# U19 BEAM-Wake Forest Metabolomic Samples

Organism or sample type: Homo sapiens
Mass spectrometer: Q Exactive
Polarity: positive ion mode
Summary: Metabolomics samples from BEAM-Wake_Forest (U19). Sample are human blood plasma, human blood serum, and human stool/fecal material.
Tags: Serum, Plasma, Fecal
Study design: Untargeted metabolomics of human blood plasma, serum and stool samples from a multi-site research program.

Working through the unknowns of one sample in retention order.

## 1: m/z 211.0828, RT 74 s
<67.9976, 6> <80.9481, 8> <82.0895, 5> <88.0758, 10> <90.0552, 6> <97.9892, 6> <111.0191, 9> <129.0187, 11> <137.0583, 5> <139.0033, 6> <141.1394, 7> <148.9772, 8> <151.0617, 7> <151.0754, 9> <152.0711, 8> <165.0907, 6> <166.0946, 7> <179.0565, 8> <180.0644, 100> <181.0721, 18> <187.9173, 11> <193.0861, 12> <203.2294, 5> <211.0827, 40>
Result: Best ion formula, uncertain: C8H11N4O3+. Estimated probability 0.59.
Fragment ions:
- 90.0552: C3H8NO2+ (C5H3N3O lost)
- 111.0191: C4H3N2O2+ (C4H8N2O lost)
- 151.0617: C6H7N4O+ (C2H4O2 lost)
- 179.0565: C7H7N4O2+ (CH4O lost)
- 180.0644: C7H8N4O2+•
- 181.0721: C7H9N4O2+ (CH2O lost)
- 211.0827: precursor

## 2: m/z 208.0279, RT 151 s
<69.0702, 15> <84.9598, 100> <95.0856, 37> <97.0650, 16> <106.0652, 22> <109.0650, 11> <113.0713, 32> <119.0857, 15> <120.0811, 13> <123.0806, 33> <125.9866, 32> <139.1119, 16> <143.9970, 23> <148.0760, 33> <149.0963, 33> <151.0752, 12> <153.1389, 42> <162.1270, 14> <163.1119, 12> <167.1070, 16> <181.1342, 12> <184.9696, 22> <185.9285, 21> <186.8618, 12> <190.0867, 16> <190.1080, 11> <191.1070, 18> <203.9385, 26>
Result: Fragments with one fitting formula: 69.0702 C5H9+. No formula scored well. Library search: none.

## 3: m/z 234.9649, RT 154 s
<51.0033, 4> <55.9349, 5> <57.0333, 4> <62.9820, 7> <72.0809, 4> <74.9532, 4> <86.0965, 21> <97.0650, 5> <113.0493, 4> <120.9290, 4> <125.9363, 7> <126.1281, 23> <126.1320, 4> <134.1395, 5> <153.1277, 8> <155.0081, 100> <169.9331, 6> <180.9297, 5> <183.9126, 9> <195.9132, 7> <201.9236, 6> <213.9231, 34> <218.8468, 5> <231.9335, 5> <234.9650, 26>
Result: Mass differences fit SO3 to 155.0081. No formula scored well. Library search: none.

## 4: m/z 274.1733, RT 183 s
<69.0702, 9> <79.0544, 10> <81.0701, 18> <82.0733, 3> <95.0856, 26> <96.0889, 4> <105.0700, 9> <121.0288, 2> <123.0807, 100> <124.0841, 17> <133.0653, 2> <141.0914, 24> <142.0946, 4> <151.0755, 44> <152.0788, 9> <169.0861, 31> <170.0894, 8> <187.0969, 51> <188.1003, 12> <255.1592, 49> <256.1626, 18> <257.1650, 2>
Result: Best ion formula, uncertain: C14H25O5+. What was isolated is the M+1 isotope of that ion. Estimated probability 0.76.

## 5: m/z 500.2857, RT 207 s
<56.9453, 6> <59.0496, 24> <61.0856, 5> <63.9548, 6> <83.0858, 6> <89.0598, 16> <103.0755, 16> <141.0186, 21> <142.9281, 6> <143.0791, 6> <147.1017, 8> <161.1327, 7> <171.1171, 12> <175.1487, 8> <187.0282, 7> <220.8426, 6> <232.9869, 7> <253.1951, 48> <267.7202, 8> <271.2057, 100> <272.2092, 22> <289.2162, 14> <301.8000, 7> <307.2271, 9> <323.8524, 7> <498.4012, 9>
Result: Ion C25H42NO9+, likely [M+NH4]+ of C25H38O9; structure open. Estimated probability 0.75.
Possible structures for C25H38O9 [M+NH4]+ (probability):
- 0.22 11-beta-hydroxyandrosterone-3-glucuronide, CC12CC(O)C3C(CCC4CC(OC5OC(C(=O)O)C(O)C(O)C5O)CCC43C)C1CCC2=O
- 0.06 CC12CCC3C(CCC4CC(OC5OC(C(=O)O)C(O)C(O)C5O)CC(O)C43C)C1CCC2=O
- 0.72 none of these
Fragment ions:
- 59.0496: C3H7O+
- 83.0858: C6H11+
- 89.0598: C4H9O2+
- 103.0755: C5H11O2+
- 141.0186: C6H5O4+
- 147.1017: C7H15O3+
- 161.1327: C12H17+
- 171.1171: C13H15+
- 175.1487: C13H19+
- 253.1951: C19H25+
- 271.2057: C19H27O+
- 289.2162: C19H29O2+
- 307.2271: C19H31O3+ (C6H11NO6 lost)

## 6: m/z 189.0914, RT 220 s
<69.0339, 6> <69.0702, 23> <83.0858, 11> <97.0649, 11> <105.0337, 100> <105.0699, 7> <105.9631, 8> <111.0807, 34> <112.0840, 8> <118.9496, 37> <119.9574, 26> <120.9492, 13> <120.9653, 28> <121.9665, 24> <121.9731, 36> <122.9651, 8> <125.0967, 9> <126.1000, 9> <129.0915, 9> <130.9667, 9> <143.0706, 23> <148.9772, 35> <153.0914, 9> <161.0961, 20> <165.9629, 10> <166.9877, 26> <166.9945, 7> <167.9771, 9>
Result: Best ion formula, uncertain: C12H13O2+. May be an in-source fragment. Some main peaks are unassigned, so the spectrum may be mixed.

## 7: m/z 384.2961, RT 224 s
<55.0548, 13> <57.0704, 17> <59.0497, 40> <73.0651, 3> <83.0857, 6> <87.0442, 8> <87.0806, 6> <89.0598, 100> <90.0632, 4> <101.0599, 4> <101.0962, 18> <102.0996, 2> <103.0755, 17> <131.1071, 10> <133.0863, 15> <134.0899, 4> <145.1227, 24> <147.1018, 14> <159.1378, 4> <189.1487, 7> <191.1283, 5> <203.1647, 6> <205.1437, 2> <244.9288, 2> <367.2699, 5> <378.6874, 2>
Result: Ion C18H42NO7+, likely [M+NH4]+ of C18H38O7; structure open. Class: Organooxygen compounds. Estimated probability 0.89.
Possible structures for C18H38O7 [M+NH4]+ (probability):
- 0.07 CCCCOCCCOCCOCCOCCOCCOCCOC (in silico)
- 0.06 CCCCCOCCOCCOCCOCCOCCOCCOC
- 0.87 none of these
Fragment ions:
- 55.0548: C4H7+
- 57.0704: C4H9+
- 59.0497: C3H7O+
- 83.0857: C6H11+
- 87.0442: C4H7O2+
- 87.0806: C5H11O+
- 89.0598: C4H9O2+
- 101.0962: C6H13O+
- 103.0755: C5H11O2+
- 131.1071: C7H15O2+
- 133.0863: C6H13O3+
- 145.1227: C8H17O2+
- 147.1018: C7H15O3+
- 189.1487: C10H21O3+ (C8H21NO4 lost)
- 191.1283: C9H19O4+ (C9H23NO3 lost)
- 203.1647: C11H23O3+ (C7H19NO4 lost)
- 367.2699: C18H39O7+ (NH3 lost)

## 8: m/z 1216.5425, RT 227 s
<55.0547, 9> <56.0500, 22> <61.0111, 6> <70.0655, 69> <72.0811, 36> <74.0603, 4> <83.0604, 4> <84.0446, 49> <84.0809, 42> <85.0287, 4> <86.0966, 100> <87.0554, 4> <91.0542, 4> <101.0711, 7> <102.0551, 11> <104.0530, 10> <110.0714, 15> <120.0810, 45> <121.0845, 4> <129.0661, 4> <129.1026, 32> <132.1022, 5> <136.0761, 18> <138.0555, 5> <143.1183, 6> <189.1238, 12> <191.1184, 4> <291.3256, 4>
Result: Fragments with one fitting formula: 143.1183 C7H15N2O+, 136.0761 C8H10NO+, 129.1026 C6H13N2O+, 120.0810 C8H10N+, 110.0714 C5H8N3+, 102.0551 C4H8NO2+, 101.0711 C4H9N2O+, 86.0966 C5H12N+, 84.0809 C5H10N+, 84.0446 C4H6NO+, 72.0811 C4H10N+, 70.0655 C4H8N+, 56.0500 C3H6N+, 55.0547 C4H7+. Possible markers: 136.0761 (tyrosine immonium), 120.0810 (phenylalanine immonium), 86.0966 (leucine or isoleucine immonium). No formula scored well. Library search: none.

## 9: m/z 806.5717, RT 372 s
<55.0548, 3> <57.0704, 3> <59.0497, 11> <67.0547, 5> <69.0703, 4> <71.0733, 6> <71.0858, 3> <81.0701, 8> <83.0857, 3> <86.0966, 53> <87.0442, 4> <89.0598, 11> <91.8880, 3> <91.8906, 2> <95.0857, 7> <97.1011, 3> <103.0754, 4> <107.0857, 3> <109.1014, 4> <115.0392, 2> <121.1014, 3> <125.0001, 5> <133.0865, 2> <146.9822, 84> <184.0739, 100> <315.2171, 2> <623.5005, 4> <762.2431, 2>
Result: Likely the lipid PC 38:6 (C46H80NO8P, [M+H]+). Estimated probability 0.77.
Fragment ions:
- 59.0497: C3H7O+
- 67.0547: C5H7+
- 69.0703: C5H9+
- 81.0701: C6H9+
- 86.0966: C5H12N+
- 87.0442: C4H7O2+
- 95.0857: C7H11+
- 125.0001: C2H6O4P+
- 184.0739: C5H15NO4P+
- 623.5005: C34H72O7P+ (C12H9NO lost)

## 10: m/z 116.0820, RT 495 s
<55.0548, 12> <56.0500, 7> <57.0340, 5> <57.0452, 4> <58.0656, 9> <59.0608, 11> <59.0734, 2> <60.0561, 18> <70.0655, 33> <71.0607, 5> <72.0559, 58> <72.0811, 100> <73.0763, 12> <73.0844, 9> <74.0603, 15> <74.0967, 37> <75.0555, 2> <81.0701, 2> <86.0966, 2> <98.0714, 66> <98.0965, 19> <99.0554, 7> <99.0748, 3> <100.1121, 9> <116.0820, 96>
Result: Ion C4H10N3O+, likely [M+H]+ of C4H9N3O; structure open.
